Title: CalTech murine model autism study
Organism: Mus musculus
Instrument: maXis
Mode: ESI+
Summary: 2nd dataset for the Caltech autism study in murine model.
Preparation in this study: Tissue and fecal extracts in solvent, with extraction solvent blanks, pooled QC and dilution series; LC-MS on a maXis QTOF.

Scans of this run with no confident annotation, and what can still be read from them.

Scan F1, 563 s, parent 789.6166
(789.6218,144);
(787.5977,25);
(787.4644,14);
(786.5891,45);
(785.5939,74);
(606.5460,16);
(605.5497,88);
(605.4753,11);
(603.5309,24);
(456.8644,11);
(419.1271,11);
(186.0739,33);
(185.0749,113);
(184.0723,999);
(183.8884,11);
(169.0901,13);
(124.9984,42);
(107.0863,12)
Probably PC 36:1, C44H86NO8P, as [M+H]+. What was isolated is the M+1 isotope of that ion.

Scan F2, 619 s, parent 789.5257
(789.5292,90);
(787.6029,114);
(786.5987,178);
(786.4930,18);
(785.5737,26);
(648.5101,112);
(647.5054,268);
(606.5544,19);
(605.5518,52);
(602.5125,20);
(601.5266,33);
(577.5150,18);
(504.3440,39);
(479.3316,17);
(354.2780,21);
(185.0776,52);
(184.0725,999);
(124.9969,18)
Ion formula probably C45H75NO8P+. What was isolated is the M+1 isotope of that ion.

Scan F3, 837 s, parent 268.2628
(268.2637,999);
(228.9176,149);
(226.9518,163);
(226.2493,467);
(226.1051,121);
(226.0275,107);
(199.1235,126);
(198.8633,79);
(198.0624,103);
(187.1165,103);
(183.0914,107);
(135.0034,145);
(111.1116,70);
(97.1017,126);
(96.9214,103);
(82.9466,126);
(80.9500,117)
Ion formula probably C17H34NO+. The call may need more than this one scan. Much of the strong signal is not assigned to this ion.

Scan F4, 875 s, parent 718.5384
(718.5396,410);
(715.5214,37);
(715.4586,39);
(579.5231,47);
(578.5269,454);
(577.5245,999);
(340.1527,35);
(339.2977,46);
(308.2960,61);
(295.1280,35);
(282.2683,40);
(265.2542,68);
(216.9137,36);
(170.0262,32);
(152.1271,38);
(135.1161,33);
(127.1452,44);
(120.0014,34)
Composition C39H77NO8P+; not identified further. This scan alone may not settle the call.
